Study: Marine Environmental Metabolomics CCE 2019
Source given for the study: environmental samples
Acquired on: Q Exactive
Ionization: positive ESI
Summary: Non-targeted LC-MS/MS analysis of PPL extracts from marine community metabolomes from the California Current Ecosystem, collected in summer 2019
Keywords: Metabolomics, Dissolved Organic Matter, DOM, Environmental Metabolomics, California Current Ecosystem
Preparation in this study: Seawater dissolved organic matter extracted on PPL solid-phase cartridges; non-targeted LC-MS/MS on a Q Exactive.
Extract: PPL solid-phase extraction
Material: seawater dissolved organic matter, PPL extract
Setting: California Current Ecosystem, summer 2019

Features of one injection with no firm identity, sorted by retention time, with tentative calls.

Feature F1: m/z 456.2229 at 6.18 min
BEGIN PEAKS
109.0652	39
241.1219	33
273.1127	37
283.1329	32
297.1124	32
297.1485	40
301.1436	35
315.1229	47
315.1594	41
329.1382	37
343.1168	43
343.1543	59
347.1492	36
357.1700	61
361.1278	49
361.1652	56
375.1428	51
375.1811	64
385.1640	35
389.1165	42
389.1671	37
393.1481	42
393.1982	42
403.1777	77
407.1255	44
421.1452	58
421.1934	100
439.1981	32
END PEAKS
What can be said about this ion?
Ion C22H34NO9+, likely [M+NH4]+ of C22H30O9; structure open.

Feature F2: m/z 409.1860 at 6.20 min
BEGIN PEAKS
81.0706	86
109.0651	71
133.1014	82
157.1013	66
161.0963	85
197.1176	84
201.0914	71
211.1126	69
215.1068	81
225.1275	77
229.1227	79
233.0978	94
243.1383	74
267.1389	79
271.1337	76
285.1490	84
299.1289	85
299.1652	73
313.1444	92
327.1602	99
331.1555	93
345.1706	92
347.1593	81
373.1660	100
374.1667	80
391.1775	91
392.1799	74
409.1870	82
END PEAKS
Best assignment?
Tentative composition C21H29O8+. Likely class: Prenol lipids. (p = 0.87).
Peaks: 81.0706 = C6H9+; 109.0651 = C7H9O+; 161.0963 = C11H13O+; 197.1176 = C11H17O3+; 201.0914 = C13H13O2+; 211.1126 = C15H15O+; 215.1068 = C14H15O2+; 225.1275 = C16H17O+; 229.1227 = C15H17O2+; 243.1383 = C16H19O2+; 267.1389 = C18H19O2+; 271.1337 = C17H19O3+; 285.1490 = C18H21O3+; 299.1289 = C18H19O4+; 299.1652 = C19H23O3+; 313.1444 = C19H21O4+ (C2H8O4 lost); 327.1602 = C20H23O4+ (CH6O4 lost); 331.1555 = C19H23O5+ (C2H6O3 lost); 345.1706 = C20H25O5+ (CH2O2 + H2O lost); 373.1660 = C21H25O6+ (2 H2O lost); 391.1775 = C21H27O7+ (H2O lost); 409.1870 = C21H29O8+ (precursor)

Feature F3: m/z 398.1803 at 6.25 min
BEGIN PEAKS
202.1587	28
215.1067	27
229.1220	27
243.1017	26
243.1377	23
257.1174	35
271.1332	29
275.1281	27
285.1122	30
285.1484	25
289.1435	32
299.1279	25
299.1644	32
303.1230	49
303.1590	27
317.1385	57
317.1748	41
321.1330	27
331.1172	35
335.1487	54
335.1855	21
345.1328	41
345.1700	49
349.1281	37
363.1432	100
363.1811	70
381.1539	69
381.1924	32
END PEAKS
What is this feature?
The ion is C19H28NO8+. (p = 1.00).
Peaks: 202.1587 = C14H20N+; 215.1067 = C14H15O2+; 229.1220 = C15H17O2+; 243.1377 = C16H19O2+; 257.1174 = C16H17O3+; 271.1332 = C17H19O3+; 275.1281 = C16H19O4+; 285.1122 = C17H17O4+; 285.1484 = C18H21O3+; 289.1435 = C17H21O4+; 299.1279 = C18H19O4+ (CH9NO4 lost); 303.1230 = C17H19O5+ (C2H9NO3 lost); 303.1590 = C18H23O4+ (CH5NO4 lost); 317.1385 = C18H21O5+ (CH7NO3 lost); 321.1330 = C17H21O6+ (C2H7NO2 lost); 331.1172 = C18H19O6+ (CH9NO2 lost); 335.1487 = C18H23O6+ (CH5NO2 lost); 349.1281 = C18H21O7+ (CH7NO lost)

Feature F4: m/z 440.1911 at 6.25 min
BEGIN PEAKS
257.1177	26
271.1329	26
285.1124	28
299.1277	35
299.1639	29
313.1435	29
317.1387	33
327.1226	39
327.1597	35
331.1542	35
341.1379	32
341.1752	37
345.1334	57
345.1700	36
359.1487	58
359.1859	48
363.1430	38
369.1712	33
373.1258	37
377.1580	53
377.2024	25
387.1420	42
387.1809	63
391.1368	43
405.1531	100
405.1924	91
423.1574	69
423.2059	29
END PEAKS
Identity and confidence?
Tentative composition C21H30NO9+. Another ion of the same compound would help confirm this.

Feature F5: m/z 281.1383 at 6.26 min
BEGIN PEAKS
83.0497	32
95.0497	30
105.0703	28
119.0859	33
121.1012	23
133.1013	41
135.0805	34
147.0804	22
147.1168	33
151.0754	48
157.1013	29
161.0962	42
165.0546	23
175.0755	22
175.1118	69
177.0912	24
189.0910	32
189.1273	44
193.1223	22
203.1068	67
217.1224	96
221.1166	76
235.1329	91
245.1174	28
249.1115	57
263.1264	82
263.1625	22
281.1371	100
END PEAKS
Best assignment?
Losses from the precursor: CH2O2 to 235.1329, C2H4O2 to 221.1166, CH2O2 + H2O to 217.1224, C6H10O4 to 135.0805. Low-mass fragments fit 147.1168 C11H15+, 135.0805 C9H11O+, 121.1012 C9H13+, 119.0859 C9H11+, 105.0703 C8H9+, 95.0497 C6H7O+, 83.0497 C5H7O+.

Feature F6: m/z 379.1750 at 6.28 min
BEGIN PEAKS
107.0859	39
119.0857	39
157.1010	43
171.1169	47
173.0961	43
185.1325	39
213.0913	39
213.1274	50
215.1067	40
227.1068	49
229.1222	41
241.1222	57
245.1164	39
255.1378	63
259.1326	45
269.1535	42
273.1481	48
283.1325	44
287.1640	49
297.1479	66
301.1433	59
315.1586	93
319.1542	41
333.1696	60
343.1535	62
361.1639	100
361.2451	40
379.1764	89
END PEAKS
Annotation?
Ion C20H27O7+, likely [M+H]+ of C20H26O7; structure open. (p = 0.91).
Peaks: 107.0859 = C8H11+; 119.0857 = C9H11+; 171.1169 = C13H15+; 185.1325 = C14H17+; 213.0913 = C14H13O2+; 213.1274 = C15H17O+; 215.1067 = C14H15O2+; 227.1068 = C15H15O2+; 229.1222 = C15H17O2+; 241.1222 = C16H17O2+; 255.1378 = C17H19O2+; 269.1535 = C18H21O2+; 287.1640 = C18H23O3+ (C2H4O4 lost); 301.1433 = C18H21O4+ (C2H6O3 lost); 319.1542 = C18H23O5+ (C2H4O2 lost); 333.1696 = C19H25O5+ (CH2O2 lost); 379.1764 = C20H27O7+ (precursor)

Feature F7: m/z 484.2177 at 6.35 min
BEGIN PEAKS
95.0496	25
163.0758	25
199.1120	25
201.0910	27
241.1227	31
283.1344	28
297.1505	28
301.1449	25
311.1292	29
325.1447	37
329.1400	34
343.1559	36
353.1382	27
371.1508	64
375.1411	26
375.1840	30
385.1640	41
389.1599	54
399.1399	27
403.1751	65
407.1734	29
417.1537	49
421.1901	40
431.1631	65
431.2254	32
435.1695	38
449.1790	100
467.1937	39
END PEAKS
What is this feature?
The ion is C23H34NO10+. (p = 1.00).
Peaks: 95.0496 = C6H7O+; 163.0758 = C10H11O2+; 199.1120 = C14H15O+; 201.0910 = C13H13O2+; 241.1227 = C16H17O2+; 301.1449 = C18H21O4+; 325.1447 = C20H21O4+; 343.1559 = C20H23O5+; 353.1382 = C21H21O5+; 371.1508 = C21H23O6+; 389.1599 = C21H25O7+ (C2H9NO3 lost); 403.1751 = C22H27O7+ (CH7NO3 lost); 467.1937 = C23H31O10+ (NH3 lost)

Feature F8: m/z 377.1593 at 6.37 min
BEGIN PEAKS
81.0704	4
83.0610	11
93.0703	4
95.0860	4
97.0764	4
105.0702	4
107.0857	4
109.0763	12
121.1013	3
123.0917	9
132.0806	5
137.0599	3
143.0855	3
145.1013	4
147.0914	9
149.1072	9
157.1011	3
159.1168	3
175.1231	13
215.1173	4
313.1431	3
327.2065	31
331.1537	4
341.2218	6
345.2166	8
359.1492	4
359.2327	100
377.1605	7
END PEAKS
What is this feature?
The ion is C20H25O7+. A better scan would help confirm this.
